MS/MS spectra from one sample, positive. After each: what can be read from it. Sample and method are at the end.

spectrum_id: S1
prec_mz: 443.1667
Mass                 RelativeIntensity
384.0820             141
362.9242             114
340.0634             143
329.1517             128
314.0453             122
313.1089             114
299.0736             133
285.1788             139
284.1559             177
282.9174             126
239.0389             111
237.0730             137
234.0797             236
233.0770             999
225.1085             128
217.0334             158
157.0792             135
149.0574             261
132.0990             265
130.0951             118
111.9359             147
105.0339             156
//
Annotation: Ion formula probably C22H28NaO8+. Observed at 72 s.

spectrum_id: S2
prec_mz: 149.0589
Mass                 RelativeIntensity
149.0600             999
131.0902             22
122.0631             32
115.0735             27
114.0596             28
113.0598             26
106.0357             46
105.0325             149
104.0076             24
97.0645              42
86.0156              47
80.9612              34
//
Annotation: Ion formula probably C9H9O2+. Possibly formed in the source. Observed at 49 s.

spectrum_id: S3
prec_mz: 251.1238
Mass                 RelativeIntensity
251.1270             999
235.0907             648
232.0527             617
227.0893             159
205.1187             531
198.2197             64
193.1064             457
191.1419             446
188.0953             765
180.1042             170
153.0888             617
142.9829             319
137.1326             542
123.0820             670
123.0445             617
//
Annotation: By mass alone: 137.1326 C10H17+. Observed at 68 s.

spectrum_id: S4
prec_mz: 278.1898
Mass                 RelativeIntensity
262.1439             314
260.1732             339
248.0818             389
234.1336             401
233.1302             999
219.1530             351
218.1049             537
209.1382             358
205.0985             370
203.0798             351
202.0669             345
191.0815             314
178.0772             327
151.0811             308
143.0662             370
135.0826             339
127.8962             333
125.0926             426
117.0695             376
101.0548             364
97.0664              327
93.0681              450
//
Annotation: Ion formula probably C20H24N+. This scan alone may not settle the call. Much of the strong signal is not assigned to this ion. Observed at 91 s.

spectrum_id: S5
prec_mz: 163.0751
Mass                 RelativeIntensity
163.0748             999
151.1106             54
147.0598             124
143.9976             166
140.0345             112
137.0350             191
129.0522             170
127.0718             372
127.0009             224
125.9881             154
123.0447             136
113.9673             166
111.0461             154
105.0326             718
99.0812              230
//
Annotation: Ion formula probably C10H11O2+. Possibly formed in the source. Observed at 52 s.

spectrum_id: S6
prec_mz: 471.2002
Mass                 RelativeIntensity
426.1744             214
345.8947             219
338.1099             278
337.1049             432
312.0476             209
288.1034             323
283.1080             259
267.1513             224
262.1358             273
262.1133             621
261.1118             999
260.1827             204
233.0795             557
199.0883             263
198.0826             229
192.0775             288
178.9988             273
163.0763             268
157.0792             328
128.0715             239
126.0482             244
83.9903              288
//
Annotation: Ion formula probably C24H32NaO8+. This scan alone may not settle the call. Much of the strong signal is not assigned to this ion. Observed at 72 s.

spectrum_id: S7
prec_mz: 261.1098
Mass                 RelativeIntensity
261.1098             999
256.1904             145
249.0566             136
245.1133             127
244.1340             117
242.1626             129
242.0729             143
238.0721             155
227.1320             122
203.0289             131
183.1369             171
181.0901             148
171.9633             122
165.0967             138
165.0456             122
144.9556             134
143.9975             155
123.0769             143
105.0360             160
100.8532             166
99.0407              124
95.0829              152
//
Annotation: Ion formula probably C13H18NaO4+. Another ion of the same compound would help confirm this. Much of the strong signal is not assigned to this ion. Observed at 96 s.

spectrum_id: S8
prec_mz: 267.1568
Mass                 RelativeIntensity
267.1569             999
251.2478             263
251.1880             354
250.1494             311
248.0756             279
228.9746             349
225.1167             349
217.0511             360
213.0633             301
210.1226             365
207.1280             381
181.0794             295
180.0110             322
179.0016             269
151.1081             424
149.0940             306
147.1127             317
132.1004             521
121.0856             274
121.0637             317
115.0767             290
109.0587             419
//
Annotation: By mass alone: 121.0856 C5H13O3+. Observed at 64 s.

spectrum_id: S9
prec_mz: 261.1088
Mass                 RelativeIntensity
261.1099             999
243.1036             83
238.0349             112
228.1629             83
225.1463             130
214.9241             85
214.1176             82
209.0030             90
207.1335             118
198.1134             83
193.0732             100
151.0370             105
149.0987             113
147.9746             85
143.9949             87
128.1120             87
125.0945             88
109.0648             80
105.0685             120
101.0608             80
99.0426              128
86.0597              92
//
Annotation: Ion formula probably C13H18NaO4+. Another ion of the same compound would help confirm this. Observed at 61 s.

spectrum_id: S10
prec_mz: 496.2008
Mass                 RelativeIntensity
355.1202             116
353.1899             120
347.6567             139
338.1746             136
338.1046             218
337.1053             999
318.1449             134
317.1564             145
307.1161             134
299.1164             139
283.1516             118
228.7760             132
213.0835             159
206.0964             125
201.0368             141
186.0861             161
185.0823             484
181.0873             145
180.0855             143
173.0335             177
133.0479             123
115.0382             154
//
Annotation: Ion formula probably C20H34NO13+. This scan alone may not settle the call. Observed at 106 s.

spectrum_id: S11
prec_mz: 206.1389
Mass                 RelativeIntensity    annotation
206.1386             999                  precursor
195.2451             12
189.1308             23
189.1112             12                   C9H17O4+ loss of NH3
188.1279             152                  C9H18NO3+ loss of H2O
188.0735             12
186.0402             13
185.0033             16
181.9499             12
170.1166             64                   C9H16NO2+ loss of 2 H2O
169.0846             19
167.0771             15
166.0739             13
123.0403             14
115.0554             12
103.0747             29                   C5H11O2+
102.0534             61
89.1183              12
85.0633              14
83.0440              12
81.8887              14
76.0746              37                   C3H10NO+
//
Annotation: [M+H]+ of C9H19NO4; best candidate, uncertain: Dexpanthenol, CC(C)(CO)C(O)C(=O)NCCCO. Confidence 0.56. Observed at 51 s.
Possible structures for C9H19NO4 [M+H]+ (probability): Dexpanthenol, CC(C)(CO)C(O)C(=O)NCCCO, p=56% | other, p=44%

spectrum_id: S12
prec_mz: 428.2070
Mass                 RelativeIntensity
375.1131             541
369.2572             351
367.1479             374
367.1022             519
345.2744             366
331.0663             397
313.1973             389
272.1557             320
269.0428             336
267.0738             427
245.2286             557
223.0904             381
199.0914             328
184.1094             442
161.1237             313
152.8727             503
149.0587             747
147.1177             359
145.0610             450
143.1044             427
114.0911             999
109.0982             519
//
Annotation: Ion formula probably C24H30NO6+. Much of the strong signal is not assigned to this ion. Observed at 77 s.

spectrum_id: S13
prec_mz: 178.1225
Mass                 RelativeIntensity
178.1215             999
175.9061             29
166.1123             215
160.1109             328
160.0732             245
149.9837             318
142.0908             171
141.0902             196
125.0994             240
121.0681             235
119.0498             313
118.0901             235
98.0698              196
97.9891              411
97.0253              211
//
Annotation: Ion C11H16NO+, likely [M+H]+ of C11H15NO; structure open. Much of the strong signal is not assigned to this ion. Observed at 103 s.

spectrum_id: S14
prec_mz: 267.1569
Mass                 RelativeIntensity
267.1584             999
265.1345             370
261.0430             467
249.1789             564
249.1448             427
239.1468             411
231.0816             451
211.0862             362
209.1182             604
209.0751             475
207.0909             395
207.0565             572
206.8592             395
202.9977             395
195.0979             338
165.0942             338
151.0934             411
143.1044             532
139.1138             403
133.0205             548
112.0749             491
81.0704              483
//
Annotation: Mass differences fit H2O to 249.1448. By mass alone: 81.0704 C6H9+. Observed at 102 s.

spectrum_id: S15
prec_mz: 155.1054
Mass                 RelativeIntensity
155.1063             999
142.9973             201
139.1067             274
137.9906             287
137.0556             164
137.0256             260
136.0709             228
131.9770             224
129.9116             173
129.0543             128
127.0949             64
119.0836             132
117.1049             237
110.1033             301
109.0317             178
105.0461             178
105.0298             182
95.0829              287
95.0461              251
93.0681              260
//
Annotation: Mass differences fit 2 H2O to 119.0836, C2H4O2 to 95.0829. Observed at 104 s.

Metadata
Organism or sample type: Homo sapiens
MS platform: maXis
Preparation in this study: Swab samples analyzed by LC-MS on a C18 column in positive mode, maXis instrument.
Material: skin swab, chest
Method: C18 column, positive mode, maXis
Project: Surferbiome London
